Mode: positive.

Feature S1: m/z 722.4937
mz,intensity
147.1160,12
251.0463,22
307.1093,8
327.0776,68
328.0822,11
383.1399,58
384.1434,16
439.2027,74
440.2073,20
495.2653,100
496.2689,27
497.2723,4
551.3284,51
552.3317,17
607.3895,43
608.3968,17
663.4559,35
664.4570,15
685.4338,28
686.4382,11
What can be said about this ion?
Tentative composition C37H73NO10P+. A better scan would help confirm this. Observed at 428 s.

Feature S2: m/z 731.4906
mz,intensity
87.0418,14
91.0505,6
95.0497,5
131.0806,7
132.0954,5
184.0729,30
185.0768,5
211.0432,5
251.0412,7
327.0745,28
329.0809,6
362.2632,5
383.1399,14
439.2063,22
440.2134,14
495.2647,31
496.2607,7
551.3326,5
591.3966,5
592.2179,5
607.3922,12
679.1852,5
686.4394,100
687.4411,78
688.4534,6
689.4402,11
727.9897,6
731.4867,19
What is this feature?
Neutral losses: C3H6 to 689.4402. Fragments with one fitting formula: 95.0497 C6H7O+. Observed at 429 s.

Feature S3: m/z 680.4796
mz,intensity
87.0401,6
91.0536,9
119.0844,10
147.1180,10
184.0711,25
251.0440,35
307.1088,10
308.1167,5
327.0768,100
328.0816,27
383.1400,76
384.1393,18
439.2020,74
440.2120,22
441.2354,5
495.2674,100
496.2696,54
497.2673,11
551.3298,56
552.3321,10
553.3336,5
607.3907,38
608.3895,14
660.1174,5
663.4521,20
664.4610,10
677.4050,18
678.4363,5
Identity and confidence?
Tentative composition C42H67NO4P+. Likely class: Organic phosphoric acids and derivatives. Estimated probability 0.85. Observed at 431 s.
Fragment ions: 663.4521 = C42H64O4P+ loss of NH3; 607.3907 = C38H56O4P+ loss of C4H11N; 497.2673 = C29H40NO4P+•; 496.2696 = C30H41O4P+•; 440.2120 = C26H33O4P+•; 439.2020 = C26H32O4P+; 383.1400 = C22H24O4P+; 251.0440 = C12H12O4P+; 184.0711 = C5H15NO4P+; 119.0844 = C9H11+; 91.0536 = C7H7+

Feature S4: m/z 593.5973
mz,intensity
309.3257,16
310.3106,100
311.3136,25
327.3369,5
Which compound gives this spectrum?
[M+H]+ of C38H76N2O2; probably CCCCCCCCCCCCCCCCCC(=O)NCCNC(=O)CCCCCCCCCCCCCCCCC or a near isomer. Likely class: Fatty Acyls. Estimated probability 0.74. Observed at 433 s.
Chance of each structure for C38H76N2O2 [M+H]+: CCCCCCCCCCCCCCCCCC(=O)NCCNC(=O)CCCCCCCCCCCCCCCCC, p=0.74; other, p=0.26
Fragment ions: 327.3369 = C20H43N2O+; 310.3106 = C20H40NO+; 309.3257 = C20H41N2+

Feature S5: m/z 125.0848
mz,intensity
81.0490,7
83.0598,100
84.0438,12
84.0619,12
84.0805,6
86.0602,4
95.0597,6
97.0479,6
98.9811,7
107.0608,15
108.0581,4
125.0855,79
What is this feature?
Fragments with one fitting formula: 84.0805 C5H10N+, 84.0438 C4H6NO+. Observed at 444 s.

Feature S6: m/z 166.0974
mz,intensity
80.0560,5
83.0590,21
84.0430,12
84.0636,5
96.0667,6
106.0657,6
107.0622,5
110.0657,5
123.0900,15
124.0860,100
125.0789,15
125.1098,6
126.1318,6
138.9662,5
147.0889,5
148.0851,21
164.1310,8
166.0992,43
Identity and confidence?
Ion C8H12N3O+, likely [M+H]+ of C8H11N3O; structure open. Estimated probability 0.80. Observed at 445 s.
Chance of each structure for C8H11N3O [M+H]+: N-(2,4-diaminophenyl)acetamide, CC(=O)Nc1ccc(N)cc1N, p=0.06; CC(=O)Nc1ccc(C)c(N)n1 (in silico), p=0.05; CC(=O)Nc1nc(N)ccc1C (in silico), p=0.04; CC(=O)Nc1cc(C)cc(N)n1 (in silico), p=0.04; other, p=0.81
Fragment ions: 148.0851 = C8H10N3+ loss of H2O; 124.0860 = C6H10N3+ loss of C2H2O; 123.0900 = C7H11N2+ loss of HNCO; 106.0657 = C7H8N+ loss of CH4N2O; 84.0430 = C4H6NO+ loss of C4H6N2; 83.0590 = C4H7N2+ loss of C4H5NO

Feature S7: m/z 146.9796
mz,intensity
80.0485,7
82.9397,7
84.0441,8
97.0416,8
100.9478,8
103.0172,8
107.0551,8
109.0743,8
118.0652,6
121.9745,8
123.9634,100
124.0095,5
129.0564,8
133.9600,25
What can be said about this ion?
Reads as inorganic or metal-containing ion. A better scan would help confirm this. Estimated probability 0.75. Observed at 448 s.

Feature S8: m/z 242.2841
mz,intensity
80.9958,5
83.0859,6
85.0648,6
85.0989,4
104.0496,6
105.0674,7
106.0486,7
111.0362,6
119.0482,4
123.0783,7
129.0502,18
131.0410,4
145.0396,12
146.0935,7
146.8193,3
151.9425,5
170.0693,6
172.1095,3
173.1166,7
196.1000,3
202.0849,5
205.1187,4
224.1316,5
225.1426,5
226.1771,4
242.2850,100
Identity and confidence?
Tentative composition C16H36N+. Observed at 451 s.

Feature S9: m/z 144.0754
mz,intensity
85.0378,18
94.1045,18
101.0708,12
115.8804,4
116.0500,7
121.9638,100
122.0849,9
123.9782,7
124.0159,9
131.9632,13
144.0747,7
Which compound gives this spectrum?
Fragments with one fitting formula: 101.0708 C4H9N2O+. Observed at 470 s.

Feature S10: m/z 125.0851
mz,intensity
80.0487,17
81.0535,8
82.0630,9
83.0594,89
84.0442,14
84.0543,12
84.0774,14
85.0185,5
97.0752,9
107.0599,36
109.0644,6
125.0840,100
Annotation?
Fragments with one fitting formula: 84.0442 C4H6NO+. Often a marker: 84.0442 (glutamate or glutamine fragment); isomers are possible. Observed at 474 s.

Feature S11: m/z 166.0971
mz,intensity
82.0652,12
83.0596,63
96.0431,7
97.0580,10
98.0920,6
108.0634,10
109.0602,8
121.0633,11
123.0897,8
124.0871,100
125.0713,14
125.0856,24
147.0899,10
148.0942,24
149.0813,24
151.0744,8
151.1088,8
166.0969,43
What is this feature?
Ion C8H12N3O+, likely [M+H]+ of C8H11N3O; structure open. Estimated probability 0.73. Observed at 475 s.
Fragment ions: 166.0969 = C8H12N3O+ precursor; 125.0713 = C6H9N2O+ loss of C2H3N; 124.0871 = C6H10N3+ loss of C2H2O; 96.0431 = C5H6NO+ loss of C3H6N2; 83.0596 = C4H7N2+ loss of C4H5NO; 82.0652 = C5H8N+ loss of C3H4N2O

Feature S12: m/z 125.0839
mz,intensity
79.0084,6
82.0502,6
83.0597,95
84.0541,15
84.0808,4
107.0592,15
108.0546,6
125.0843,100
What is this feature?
Unknown. Observed at 478 s.

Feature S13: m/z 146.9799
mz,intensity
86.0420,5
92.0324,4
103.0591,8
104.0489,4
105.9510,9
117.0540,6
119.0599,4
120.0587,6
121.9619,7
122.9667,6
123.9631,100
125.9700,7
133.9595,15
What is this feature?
Reads as inorganic or metal-containing ion. Estimated probability 0.80. Observed at 480 s.

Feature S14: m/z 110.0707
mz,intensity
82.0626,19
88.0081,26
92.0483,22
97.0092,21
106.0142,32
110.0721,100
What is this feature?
Tentative composition C5H8N3+. A better scan would help confirm this. Observed at 483 s.

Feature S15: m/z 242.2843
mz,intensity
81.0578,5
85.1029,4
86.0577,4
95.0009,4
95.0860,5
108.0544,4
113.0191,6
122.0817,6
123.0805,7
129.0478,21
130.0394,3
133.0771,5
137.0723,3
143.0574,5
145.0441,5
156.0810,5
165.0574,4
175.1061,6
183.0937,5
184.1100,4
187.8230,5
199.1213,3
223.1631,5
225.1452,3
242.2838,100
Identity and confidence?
Tentative composition C16H36N+. Observed at 496 s.

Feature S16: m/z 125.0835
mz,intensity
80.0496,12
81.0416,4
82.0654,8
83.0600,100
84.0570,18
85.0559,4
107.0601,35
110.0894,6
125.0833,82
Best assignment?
Fragments with one fitting formula: 83.0600 C4H7N2+, 82.0654 C5H8N+, 80.0496 C5H6N+. Observed at 508 s.

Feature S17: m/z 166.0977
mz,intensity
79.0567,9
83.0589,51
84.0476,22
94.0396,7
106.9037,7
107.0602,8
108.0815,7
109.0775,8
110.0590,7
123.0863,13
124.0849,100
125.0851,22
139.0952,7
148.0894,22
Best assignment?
The ion is C8H12N3O+. A better scan would help confirm this. Some main peaks are unassigned, so the spectrum may be mixed. Observed at 509 s.

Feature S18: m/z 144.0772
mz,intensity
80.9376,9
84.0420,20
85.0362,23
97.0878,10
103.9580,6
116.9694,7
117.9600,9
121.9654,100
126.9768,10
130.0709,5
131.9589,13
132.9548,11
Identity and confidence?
Tentative composition C5H10N3O2+. A better scan would help confirm this. Some main peaks are unassigned, so the spectrum may be mixed. Observed at 511 s.

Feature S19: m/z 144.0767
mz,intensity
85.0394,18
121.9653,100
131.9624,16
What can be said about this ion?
Tentative composition C5H10N3O2+. A better scan would help confirm this. Some main peaks are unassigned, so the spectrum may be mixed. Observed at 513 s.

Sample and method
Instrument: maXis
Run type: blank
Data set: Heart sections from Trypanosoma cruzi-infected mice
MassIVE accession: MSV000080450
